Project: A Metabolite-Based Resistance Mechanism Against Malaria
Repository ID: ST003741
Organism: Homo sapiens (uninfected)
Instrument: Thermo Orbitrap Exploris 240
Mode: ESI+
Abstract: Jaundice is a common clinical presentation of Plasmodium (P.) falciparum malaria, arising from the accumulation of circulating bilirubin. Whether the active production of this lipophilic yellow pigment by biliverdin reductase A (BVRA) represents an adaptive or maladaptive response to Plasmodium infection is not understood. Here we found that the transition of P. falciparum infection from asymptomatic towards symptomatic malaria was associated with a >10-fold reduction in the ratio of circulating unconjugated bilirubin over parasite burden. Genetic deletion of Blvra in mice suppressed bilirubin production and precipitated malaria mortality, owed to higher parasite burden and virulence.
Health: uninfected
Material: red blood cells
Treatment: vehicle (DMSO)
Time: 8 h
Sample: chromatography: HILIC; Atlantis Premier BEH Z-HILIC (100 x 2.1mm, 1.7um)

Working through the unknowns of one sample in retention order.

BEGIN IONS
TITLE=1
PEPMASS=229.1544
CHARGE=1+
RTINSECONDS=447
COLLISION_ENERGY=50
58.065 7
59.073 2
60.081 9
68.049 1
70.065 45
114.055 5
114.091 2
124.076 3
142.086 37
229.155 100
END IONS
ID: Tentatively Tmap, CC(C(=O)N1CCCC1C(=O)[O-])[N+](C)(C)C (C11H21N2O3, [M]+). Likely class: Carboxylic acids and derivatives. (p = 0.70).
Fragment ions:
  229.155 precursor
  142.086 C7H12NO2+
  124.076 C7H10NO+
  114.055 C5H8NO2+
  70.065 C4H8N+
  60.081 C3H10N+
  58.065 C3H8N+
Ranked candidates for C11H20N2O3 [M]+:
  Tmap, CC(C(=O)N1CCCC1C(=O)[O-])[N+](C)(C)C 0.70
  none of these 0.30

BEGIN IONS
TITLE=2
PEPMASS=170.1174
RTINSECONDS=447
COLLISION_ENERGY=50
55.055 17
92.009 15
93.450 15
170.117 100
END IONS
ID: The ion is C9H16NO2+. This scan alone may not settle the call.

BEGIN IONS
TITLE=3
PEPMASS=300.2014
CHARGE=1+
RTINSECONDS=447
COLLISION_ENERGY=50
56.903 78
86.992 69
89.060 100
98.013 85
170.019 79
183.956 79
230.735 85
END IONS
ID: Ion formula probably C12H30NO7+. Another ion of the same compound would help confirm this. Some main peaks are unassigned, so the spectrum may be mixed.

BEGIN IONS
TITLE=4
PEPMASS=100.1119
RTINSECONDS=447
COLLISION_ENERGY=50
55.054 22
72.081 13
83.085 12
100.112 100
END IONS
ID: Likely formula C6H13N ([M+H]+, ion C6H14N+). Likely class: Organonitrogen compounds. (p = 0.88).
Fragment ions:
  100.112 precursor
  83.085 C6H11+
  72.081 C4H10N+
  55.054 C4H7+
Ranked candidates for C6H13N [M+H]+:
  Cyclohexylamine, NC1CCCCC1 0.12
  2,2,3,3-tetramethylaziridine, CC1(C)NC1(C)C 0.04
  none of these 0.84

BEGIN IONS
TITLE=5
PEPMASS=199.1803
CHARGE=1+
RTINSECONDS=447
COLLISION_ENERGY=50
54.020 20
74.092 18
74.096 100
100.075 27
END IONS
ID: Ion formula probably C11H23N2O+. (p = 0.51).
Fragment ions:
  100.075 C5H10NO+
  74.096 C4H12N+
Ranked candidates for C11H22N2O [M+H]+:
  3-cyclohexyl-1,1-diethylurea, CCN(CC)C(=O)NC1CCCCC1 0.28
  none of these 0.72

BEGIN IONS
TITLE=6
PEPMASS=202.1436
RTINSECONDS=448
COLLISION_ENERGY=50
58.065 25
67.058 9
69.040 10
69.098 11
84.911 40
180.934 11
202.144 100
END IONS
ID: The ion is C10H20NO3+. This scan alone may not settle the call.

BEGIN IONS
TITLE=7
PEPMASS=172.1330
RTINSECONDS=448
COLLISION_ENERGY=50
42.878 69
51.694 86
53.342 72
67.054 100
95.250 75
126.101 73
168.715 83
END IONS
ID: The ion is C9H18NO2+. This scan alone may not settle the call. Some main peaks are unassigned, so the spectrum may be mixed.

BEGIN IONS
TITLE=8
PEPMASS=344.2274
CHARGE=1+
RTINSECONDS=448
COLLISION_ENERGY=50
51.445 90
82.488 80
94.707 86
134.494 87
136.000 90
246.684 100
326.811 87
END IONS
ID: Ion formula probably C14H34NO8+. This scan alone may not settle the call. Some main peaks are unassigned, so the spectrum may be mixed.

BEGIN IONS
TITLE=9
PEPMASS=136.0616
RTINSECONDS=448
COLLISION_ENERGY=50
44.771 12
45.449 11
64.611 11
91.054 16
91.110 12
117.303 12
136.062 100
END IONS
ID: The ion is C5H6N5+. This scan alone may not settle the call.

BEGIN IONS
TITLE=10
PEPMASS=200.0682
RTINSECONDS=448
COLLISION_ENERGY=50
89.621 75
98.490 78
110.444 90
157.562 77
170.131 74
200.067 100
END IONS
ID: The ion is C7H15KNO3+. Another ion of the same compound would help confirm this. Some main peaks are unassigned, so the spectrum may be mixed.

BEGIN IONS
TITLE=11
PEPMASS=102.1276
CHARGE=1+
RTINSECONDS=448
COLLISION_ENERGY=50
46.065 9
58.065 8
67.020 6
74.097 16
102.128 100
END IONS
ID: [M+H]+ of C6H15N, probably Triethylamine, CCN(CC)CC. Likely class: Organonitrogen compounds. (p = 0.70).
Fragment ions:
  102.128 precursor
  74.097 C4H12N+
  58.065 C3H8N+
  46.065 C2H8N+
Ranked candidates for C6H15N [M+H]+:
  Triethylamine, CCN(CC)CC 0.70
  none of these 0.30

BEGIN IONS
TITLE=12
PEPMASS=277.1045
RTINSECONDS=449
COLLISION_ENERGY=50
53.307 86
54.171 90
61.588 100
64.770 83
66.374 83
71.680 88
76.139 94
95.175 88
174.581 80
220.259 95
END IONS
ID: The ion is C10H22KO6+. Another ion of the same compound would help confirm this. Some main peaks are unassigned, so the spectrum may be mixed.

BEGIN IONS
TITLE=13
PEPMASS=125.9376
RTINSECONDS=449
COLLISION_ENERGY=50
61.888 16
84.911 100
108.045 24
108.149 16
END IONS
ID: Reads as inorganic or metal-containing ion. (p = 0.65)

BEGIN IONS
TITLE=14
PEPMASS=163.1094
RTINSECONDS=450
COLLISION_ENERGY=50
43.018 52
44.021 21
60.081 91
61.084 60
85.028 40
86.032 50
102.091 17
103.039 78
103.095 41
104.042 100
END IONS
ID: By mass alone: 103.039 C4H7O3+, 102.091 C5H12NO+, 60.081 C3H10N+, 43.018 C2H3O+. Formula: undetermined. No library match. The spectrum may be mixed.

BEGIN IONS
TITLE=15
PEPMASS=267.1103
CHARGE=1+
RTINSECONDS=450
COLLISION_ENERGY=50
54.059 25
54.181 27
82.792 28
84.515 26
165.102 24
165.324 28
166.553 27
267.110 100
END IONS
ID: Ion formula probably C11H20KN2O3+. Another ion of the same compound would help confirm this. Some main peaks are unassigned, so the spectrum may be mixed.

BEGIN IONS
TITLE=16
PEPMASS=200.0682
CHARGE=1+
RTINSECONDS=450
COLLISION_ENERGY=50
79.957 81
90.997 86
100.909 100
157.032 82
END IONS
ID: The ion is C7H15KNO3+. Another ion of the same compound would help confirm this. Some main peaks are unassigned, so the spectrum may be mixed.

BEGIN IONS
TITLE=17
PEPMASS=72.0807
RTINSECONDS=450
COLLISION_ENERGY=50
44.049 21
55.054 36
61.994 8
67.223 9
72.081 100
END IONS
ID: Likely formula C4H9N ([M+H]+, ion C4H10N+). (p = 0.92).
Fragment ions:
  72.081 precursor
  55.054 C4H7+
  44.049 C2H6N+
Ranked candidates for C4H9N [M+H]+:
  Pyrrolidine, C1CCNC1 0.18
  N-methylprop-1-en-2-amine, C=C(C)NC 0.04
  but-1-en-2-amine, C=C(N)CC 0.03
  none of these 0.75

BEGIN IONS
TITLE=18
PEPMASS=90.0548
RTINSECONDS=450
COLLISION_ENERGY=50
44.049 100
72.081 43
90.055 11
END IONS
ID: Tentatively Alanine, CC(N)C(=O)O (C3H7NO2, [M+H]+). Likely class: Carboxylic acids and derivatives. (p = 0.51).
Fragment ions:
  90.055 precursor
  44.049 C2H6N+
Ranked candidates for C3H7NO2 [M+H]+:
  Alanine, CC(N)C(=O)O 0.51
  Sarcosine, CNCC(=O)O 0.13
  none of these 0.36

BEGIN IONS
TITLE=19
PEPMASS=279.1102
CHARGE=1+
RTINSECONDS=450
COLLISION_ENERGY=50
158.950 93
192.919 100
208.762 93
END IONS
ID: The ion is C12H20KN2O3+. Another ion of the same compound would help confirm this. Some main peaks are unassigned, so the spectrum may be mixed.

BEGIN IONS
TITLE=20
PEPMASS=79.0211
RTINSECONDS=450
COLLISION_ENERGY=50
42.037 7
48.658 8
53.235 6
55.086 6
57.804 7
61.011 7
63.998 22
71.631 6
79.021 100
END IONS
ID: Likely formula C2H6OS ([M+H]+, ion C2H7OS+).

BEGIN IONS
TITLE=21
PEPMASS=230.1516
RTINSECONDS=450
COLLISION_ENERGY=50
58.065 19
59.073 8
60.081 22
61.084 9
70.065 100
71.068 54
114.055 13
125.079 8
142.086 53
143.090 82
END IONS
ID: By mass alone: 142.086 C7H12NO2+, 114.055 C5H8NO2+, 70.065 C4H8N+, 60.081 C3H10N+, 58.065 C3H8N+. Formula: undetermined. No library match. The spectrum may be mixed.

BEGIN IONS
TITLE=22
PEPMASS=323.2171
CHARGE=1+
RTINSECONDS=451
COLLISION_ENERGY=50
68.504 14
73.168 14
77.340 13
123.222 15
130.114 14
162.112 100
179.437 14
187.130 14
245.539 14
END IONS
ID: Ion formula probably C14H31N2O6+.

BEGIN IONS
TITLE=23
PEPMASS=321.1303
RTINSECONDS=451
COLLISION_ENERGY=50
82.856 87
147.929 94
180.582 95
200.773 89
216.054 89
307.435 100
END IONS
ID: Ion formula probably C12H26KO7+. Another ion of the same compound would help confirm this. Some main peaks are unassigned, so the spectrum may be mixed.

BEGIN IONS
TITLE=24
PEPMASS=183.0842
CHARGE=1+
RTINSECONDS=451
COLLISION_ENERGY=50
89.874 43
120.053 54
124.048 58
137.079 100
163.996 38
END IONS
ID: The ion is C9H12NO3+. What was isolated is the M+1 isotope of that ion.

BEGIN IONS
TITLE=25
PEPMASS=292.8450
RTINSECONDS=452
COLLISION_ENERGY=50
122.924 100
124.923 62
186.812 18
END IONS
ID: Reads as inorganic or metal-containing ion. This scan alone may not settle the call. (p = 0.78)

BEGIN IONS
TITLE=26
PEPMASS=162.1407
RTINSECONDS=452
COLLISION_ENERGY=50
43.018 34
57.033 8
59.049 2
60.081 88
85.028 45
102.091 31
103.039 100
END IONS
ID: Formula: undetermined. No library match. The spectrum may be mixed.

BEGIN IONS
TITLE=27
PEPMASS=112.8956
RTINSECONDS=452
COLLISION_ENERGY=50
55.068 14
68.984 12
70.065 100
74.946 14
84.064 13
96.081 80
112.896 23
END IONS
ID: Formula: undetermined. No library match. The spectrum may be mixed.

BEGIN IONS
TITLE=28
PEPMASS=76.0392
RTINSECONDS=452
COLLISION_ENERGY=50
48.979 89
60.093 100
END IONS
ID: Ion formula probably C2H6NO2+. This scan alone may not settle the call. Some main peaks are unassigned, so the spectrum may be mixed.

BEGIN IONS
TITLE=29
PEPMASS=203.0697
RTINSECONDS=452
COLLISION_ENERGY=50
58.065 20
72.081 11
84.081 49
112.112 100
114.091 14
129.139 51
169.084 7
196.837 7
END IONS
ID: By mass alone: 114.091 C6H12NO+, 84.081 C5H10N+, 72.081 C4H10N+, 58.065 C3H8N+. Formula: undetermined. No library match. The spectrum may be mixed.

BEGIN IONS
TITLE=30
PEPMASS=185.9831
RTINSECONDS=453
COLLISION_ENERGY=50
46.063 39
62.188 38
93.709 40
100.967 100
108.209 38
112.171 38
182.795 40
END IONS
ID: Reads as inorganic or metal-containing ion. This scan alone may not settle the call. (p = 0.78)

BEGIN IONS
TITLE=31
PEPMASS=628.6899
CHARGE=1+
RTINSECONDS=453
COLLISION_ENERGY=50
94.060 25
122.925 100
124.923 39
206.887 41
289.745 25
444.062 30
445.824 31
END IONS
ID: Reads as inorganic or metal-containing ion. (p = 0.80)

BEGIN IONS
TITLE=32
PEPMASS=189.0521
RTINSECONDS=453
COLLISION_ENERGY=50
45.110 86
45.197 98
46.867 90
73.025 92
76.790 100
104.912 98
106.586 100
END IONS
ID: Ion formula probably C6H14KO4+. Another ion of the same compound would help confirm this. Some main peaks are unassigned, so the spectrum may be mixed.

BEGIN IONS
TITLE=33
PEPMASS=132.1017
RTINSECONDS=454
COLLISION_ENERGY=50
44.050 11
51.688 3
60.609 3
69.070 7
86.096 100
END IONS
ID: [M+H]+ of C6H13NO2; probably Leucine, CC(C)CC(N)C(=O)O or a near isomer. Likely class: Carboxylic acids and derivatives. (p = 0.82).
Fragment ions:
  86.096 C5H12N+
  69.070 C5H9+
  44.050 C2H6N+
Ranked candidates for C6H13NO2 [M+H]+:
  Leucine, CC(C)CC(N)C(=O)O 0.82
  none of these 0.18

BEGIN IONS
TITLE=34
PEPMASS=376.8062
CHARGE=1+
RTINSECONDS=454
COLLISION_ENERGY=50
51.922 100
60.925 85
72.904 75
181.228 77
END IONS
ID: Reads as inorganic or metal-containing ion. (p = 0.65)
